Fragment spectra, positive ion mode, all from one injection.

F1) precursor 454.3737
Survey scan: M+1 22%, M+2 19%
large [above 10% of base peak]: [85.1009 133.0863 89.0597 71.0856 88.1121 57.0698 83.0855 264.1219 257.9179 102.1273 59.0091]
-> Best ion formula, uncertain: C23H52NO7+. RT 2.4 min. Energy setting: 30.
Peak formulas, by exact mass: 57.0698 C4H9+ | 71.0856 C5H11+ | 83.0855 C6H11+ | 85.1009 C6H13+ | 89.0597 C4H9O2+ | 133.0863 C6H13O3+

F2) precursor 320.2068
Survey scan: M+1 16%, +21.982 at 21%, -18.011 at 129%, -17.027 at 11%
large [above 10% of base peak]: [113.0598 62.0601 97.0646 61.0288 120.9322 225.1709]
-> Best ion formula, uncertain: C15H30NO6+. RT 2.3 min. Energy setting: 30.
Peak formulas, by exact mass: 61.0288 C2H5O2+ | 62.0601 C2H8NO+ | 97.0646 C6H9O+ | 113.0598 C6H9O2+

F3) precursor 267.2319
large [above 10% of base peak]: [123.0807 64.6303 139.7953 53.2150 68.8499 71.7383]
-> Ion formula C17H31O2+; adduct and structure open. This scan alone may not settle the call. Much of the strong signal is not assigned to this ion. The spectrum may be mixed. RT 2.3 min. Energy setting: 30.

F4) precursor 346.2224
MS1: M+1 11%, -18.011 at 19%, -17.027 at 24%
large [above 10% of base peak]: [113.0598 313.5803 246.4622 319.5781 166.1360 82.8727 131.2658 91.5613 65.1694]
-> Ion formula C17H32NO6+; adduct and structure open. This scan alone may not settle the call. Much of the strong signal is not assigned to this ion. RT 2.4 min. Energy setting: 30.

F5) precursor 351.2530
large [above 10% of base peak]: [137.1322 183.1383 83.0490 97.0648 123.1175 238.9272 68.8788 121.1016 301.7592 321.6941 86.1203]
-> Best ion formula, uncertain: C21H35O4+. The spectrum may be mixed. RT 2.3 min. Energy setting: 30.
Peak formulas, by exact mass: 83.0490 C5H7O+ | 97.0648 C6H9O+ | 121.1016 C9H13+ | 123.1175 C9H15+ | 137.1322 C10H17+ | 183.1383 C11H19O2+

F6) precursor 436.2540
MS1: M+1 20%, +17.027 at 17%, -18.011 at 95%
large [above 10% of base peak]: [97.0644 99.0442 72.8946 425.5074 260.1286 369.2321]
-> Best ion formula, uncertain: C20H38NO9+. This ion alone may not settle the call. RT 2.4 min. Energy setting: 30.

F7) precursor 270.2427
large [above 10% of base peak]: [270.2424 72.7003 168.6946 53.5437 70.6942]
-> Ion formula C16H32NO2+; adduct and structure open. This scan alone may not settle the call. Much of the strong signal is not assigned to this ion. The spectrum may be mixed. RT 2.3 min. Energy setting: 30.

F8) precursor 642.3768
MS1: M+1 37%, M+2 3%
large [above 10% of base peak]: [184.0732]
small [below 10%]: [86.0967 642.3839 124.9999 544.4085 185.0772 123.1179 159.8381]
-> Best ion formula, uncertain: C33H57NO9P+. RT 2.3 min. Energy setting: 30.
Peak formulas, by exact mass: 184.0732 C5H15NO4P+

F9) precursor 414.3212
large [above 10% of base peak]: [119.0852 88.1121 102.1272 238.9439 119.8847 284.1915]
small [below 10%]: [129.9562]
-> Best ion formula, uncertain: C23H44NO5+. The spectrum may be mixed. RT 2.3 min. Energy setting: 30.
Peak formulas, by exact mass: 88.1121 C5H14N+ | 102.1272 C6H16N+ | 119.0852 C9H11+

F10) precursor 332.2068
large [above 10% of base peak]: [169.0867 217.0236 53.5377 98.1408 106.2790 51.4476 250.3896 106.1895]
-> Best ion formula, uncertain: C16H30NO6+. This scan alone may not settle the call. Much of the strong signal is not assigned to this ion. The spectrum may be mixed. RT 2.4 min. Energy setting: 30.

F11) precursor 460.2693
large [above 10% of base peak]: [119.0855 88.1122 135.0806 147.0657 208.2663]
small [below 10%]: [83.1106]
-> Best ion formula, uncertain: C26H38NO6+. The spectrum may be mixed. RT 2.3 min. Energy setting: 30.
Peak formulas, by exact mass: 88.1122 C5H14N+ | 119.0855 C9H11+ | 135.0806 C9H11O+ | 147.0657 C6H11O4+

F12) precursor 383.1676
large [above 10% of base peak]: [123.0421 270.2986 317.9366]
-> Ion formula C17H28NaO8+; adduct and structure open. This ion alone may not settle the call. The spectrum may be mixed. RT 2.3 min. Energy setting: 30.

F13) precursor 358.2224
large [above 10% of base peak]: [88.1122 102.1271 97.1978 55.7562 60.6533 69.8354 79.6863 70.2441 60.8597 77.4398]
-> Best ion formula, uncertain: C18H32NO6+. This ion alone may not settle the call. Much of the strong signal is not assigned to this ion. The spectrum may be mixed. RT 2.3 min. Energy setting: 30.

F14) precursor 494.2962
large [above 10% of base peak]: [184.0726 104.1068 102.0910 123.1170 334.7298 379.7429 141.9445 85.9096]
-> Fragments with one fitting formula: 123.1170 C9H15+, 104.1068 C5H14NO+, 102.0910 C5H12NO+. Often a marker: 104.1068 (choline); isomers are possible. The spectrum may be mixed. RT 2.3 min. Energy setting: 30.

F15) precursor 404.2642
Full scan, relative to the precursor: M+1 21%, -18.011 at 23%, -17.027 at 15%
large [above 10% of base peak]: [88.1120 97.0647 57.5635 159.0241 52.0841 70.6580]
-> Best ion formula, uncertain: C20H38NO7+. This scan alone may not settle the call. RT 2.4 min. Energy setting: 30.
Peak formulas, by exact mass: 88.1120 C5H14N+ | 97.0647 C6H9O+

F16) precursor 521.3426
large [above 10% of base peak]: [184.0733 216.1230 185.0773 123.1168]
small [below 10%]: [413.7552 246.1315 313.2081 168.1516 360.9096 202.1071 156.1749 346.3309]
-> A weak lead: LPC 18:2, C26H50NO7P, [M+H]+. What was isolated is the M+1 isotope of that ion. The spectrum may be mixed. RT 2.3 min. Energy setting: 30.

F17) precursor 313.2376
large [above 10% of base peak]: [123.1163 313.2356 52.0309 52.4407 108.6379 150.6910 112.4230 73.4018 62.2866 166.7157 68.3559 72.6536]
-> Best ion formula, uncertain: C18H33O4+. This scan alone may not settle the call. Much of the strong signal is not assigned to this ion. The spectrum may be mixed. RT 2.3 min. Energy setting: 30.

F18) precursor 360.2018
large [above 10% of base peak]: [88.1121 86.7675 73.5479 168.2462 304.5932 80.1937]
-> Best ion formula, uncertain: C17H30NO7+. This scan alone may not settle the call. Much of the strong signal is not assigned to this ion. The spectrum may be mixed. RT 2.3 min. Energy setting: 30.

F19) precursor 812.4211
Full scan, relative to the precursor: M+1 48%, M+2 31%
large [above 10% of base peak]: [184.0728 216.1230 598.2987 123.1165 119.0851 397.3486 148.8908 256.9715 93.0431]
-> Fragments with one fitting formula: 123.1165 C9H15+, 119.0851 C9H11+. RT 2.3 min. Energy setting: 30.

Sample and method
Species: Caenorhabditis elegans
Acquired on: Thermo Orbitrap ID-X Tribrid
Sample metadata: method: positive mode lipidomics, C18; genotype: osm-8(dr170) mutant; time: day 1 adult; material: whole worms (day 1 adults); medium: NGM plates with OP50, 51 mM NaCl; sample source: C.Elegans tissue
Data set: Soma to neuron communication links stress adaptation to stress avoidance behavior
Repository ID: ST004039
